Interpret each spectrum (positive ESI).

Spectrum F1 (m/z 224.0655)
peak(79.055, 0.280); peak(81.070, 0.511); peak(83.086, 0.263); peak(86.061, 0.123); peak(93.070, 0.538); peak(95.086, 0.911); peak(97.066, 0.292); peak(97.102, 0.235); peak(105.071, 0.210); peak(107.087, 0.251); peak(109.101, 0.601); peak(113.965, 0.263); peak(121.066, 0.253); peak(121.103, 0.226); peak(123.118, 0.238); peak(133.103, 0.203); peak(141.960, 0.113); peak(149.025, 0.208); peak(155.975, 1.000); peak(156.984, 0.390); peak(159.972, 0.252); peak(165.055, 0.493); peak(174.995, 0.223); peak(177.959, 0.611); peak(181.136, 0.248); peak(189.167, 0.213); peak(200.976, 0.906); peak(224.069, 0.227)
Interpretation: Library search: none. No formula scored well. Small ions: 86.061 C4H8NO+. Observed at 81 s.

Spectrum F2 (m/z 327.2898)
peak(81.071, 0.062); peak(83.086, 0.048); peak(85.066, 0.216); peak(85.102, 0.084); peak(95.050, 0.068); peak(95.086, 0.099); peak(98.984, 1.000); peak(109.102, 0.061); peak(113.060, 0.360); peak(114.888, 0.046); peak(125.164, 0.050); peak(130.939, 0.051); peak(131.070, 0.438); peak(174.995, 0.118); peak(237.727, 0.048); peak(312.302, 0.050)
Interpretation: Ion formula probably C20H39O3+. The call may need more than this one scan. Some main peaks are unassigned, so the spectrum may be mixed. Observed at 85 s.

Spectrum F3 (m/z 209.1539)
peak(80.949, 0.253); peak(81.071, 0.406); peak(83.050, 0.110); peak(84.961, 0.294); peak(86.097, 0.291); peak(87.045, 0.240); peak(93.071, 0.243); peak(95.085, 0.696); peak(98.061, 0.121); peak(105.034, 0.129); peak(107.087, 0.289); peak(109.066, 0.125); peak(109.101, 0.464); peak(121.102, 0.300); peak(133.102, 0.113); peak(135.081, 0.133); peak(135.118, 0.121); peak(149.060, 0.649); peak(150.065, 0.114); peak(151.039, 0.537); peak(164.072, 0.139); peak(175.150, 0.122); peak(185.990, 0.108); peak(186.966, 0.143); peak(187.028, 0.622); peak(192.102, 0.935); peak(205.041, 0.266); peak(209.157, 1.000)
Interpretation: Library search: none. No formula scored well. Small ions: 135.118 C10H15+, 135.081 C9H11O+, 133.102 C10H13+, 121.102 C9H13+, 109.101 C8H13+, 109.066 C7H9O+, 107.087 C8H11+, 95.085 C7H11+, 93.071 C7H9+, 87.045 C4H7O2+, 86.097 C5H12N+, 81.071 C6H9+. Often a marker: 86.097 (leucine or isoleucine immonium); isomers are possible. Observed at 119 s.

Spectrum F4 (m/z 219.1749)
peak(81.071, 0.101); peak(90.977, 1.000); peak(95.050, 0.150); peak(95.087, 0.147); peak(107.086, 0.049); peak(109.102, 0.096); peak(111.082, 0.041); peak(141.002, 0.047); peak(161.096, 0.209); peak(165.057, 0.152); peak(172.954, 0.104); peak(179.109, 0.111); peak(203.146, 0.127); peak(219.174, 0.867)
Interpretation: Ion formula probably C15H23O+. This scan alone may not settle the call. Some main peaks are unassigned, so the spectrum may be mixed. Observed at 91 s.

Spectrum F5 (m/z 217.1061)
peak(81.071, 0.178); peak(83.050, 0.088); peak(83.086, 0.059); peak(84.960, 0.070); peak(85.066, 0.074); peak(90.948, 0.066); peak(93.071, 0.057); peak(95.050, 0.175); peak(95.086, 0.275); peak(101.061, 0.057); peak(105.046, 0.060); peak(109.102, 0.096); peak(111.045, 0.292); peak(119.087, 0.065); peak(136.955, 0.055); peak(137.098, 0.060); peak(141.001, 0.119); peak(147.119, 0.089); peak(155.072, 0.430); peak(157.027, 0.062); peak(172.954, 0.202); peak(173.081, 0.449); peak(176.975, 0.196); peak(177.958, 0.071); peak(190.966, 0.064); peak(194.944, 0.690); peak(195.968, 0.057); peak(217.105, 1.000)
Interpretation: Composition C10H17O5+; not identified further. This scan alone may not settle the call. Observed at 64 s.

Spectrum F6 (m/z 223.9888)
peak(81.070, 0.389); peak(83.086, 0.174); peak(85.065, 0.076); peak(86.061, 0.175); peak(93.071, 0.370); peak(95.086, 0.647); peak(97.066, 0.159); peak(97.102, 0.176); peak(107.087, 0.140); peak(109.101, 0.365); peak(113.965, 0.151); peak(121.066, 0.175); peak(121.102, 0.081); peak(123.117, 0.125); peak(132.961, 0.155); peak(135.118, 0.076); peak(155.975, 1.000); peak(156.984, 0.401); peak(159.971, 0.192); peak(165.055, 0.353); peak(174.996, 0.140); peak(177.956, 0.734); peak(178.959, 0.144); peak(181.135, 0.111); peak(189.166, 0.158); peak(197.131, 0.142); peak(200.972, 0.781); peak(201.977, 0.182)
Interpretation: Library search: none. No formula scored well. Observed at 85 s.

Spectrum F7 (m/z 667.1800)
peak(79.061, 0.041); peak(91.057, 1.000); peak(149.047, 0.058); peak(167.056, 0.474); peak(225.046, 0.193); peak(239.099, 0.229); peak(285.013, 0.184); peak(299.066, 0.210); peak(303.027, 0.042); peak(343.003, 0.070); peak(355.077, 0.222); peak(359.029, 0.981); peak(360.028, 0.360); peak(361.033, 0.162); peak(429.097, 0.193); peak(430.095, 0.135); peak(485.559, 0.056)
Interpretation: Reads as siloxane background ion. Observed at 71 s.

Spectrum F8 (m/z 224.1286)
peak(81.071, 0.318) <C6H9+>; peak(83.086, 0.232) <C6H11+>; peak(85.102, 0.061) <C6H13+>; peak(86.061, 0.158) <C4H8NO+>; peak(93.070, 0.368) <C7H9+>; peak(95.086, 0.571) <C7H11+>; peak(97.066, 0.074) <C6H9O+>; peak(97.102, 0.123) <C7H13+>; peak(107.087, 0.132) <C8H11+>; peak(109.101, 0.313) <C8H13+>; peak(113.965, 0.075); peak(121.066, 0.194) <C8H9O+>; peak(121.102, 0.117) <C9H13+>; peak(123.118, 0.155) <C9H15+>; peak(132.960, 0.076); peak(133.102, 0.092) <C10H13+ (loss of C2H5NO3)>; peak(155.975, 0.466); peak(156.984, 0.140); peak(159.971, 0.084); peak(165.055, 0.431) <C9H9O3+ (loss of C3H9N)>; peak(177.959, 0.310); peak(184.992, 0.058); peak(189.166, 0.059); peak(197.131, 0.063); peak(200.975, 0.451); peak(201.976, 0.060); peak(203.002, 0.074); peak(224.129, 1.000) <C12H18NO3+ (precursor)>
Interpretation: Ion formula probably C12H18NO3+. The call may need more than this one scan. Observed at 115 s.

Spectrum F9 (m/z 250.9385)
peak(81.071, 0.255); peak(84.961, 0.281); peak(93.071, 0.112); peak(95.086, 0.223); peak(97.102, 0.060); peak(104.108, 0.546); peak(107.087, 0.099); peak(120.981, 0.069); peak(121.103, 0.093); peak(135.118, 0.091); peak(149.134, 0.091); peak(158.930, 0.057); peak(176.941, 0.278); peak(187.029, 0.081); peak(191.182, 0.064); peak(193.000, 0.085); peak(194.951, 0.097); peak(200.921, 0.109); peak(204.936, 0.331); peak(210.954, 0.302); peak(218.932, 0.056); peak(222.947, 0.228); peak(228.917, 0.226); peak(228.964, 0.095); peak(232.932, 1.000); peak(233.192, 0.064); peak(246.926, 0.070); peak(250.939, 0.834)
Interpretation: Reads as inorganic or metal-containing ion. Observed at 107 s.

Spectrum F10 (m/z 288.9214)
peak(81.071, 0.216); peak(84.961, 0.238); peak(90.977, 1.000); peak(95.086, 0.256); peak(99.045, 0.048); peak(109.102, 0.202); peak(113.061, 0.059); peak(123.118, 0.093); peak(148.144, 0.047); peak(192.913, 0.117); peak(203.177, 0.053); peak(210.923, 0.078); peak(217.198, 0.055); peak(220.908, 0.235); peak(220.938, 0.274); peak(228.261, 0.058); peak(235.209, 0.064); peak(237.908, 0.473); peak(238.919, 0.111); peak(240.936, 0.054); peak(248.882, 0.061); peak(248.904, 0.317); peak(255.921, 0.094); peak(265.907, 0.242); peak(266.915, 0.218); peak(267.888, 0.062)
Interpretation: Reads as inorganic or metal-containing ion. Observed at 73 s.

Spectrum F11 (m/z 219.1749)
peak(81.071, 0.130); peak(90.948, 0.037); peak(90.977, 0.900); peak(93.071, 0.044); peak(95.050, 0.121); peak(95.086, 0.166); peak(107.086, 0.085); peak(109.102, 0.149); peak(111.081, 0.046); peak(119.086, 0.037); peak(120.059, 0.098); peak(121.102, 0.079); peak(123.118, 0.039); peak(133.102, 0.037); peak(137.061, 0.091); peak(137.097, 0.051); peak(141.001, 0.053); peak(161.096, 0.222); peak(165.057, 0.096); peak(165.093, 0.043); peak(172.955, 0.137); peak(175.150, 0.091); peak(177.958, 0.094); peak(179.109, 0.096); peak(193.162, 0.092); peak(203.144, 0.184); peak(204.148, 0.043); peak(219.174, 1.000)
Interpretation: Ion formula probably C15H23O+. Observed at 45 s.

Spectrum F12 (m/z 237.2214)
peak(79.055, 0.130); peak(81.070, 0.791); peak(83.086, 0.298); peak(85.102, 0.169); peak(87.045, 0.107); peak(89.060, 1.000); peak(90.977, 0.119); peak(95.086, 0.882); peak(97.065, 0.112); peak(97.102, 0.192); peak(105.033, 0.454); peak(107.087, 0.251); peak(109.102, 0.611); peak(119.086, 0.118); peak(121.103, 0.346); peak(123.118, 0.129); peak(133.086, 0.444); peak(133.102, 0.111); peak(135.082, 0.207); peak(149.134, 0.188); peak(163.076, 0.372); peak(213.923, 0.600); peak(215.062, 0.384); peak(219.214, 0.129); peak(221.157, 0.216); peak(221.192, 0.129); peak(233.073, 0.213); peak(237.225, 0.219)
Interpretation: Composition C16H29O+; not identified further. Observed at 77 s.

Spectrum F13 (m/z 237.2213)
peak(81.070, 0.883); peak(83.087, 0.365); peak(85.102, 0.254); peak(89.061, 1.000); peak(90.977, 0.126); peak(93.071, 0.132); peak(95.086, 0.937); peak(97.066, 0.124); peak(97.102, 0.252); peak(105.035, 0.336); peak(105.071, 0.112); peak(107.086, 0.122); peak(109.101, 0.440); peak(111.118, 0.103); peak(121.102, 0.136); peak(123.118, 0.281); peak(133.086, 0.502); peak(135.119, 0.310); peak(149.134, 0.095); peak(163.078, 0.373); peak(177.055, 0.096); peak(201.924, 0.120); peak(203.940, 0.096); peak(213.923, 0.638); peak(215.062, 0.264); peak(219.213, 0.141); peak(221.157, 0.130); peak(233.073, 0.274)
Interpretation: Composition C16H29O+; not identified further. Observed at 117 s.

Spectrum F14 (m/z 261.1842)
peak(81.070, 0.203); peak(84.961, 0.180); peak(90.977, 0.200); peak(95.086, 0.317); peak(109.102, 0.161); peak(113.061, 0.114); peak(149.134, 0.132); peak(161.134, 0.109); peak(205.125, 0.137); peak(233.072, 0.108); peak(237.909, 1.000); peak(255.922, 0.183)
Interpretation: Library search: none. No formula scored well. Small ions: 161.134 C12H17+, 113.061 C6H9O2+, 109.102 C8H13+, 95.086 C7H11+, 81.070 C6H9+. Observed at 68 s.

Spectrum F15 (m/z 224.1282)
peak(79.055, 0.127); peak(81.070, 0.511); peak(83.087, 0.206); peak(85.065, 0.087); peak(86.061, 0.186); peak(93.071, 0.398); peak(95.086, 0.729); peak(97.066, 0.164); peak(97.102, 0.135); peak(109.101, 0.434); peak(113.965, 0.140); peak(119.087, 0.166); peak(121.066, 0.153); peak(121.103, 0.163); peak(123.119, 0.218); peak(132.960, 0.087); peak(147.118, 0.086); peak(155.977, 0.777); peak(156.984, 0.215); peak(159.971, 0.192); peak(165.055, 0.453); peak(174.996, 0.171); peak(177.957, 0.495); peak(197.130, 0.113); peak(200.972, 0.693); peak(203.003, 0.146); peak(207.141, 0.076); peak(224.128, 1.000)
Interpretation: Ion formula probably C12H18NO3+. The call may need more than this one scan. Observed at 73 s.

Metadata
Instrument: Q Exactive
Preparation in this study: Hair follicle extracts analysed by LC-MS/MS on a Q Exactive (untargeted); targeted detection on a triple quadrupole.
Run type: standard
Title: hair follicles propimycin detection
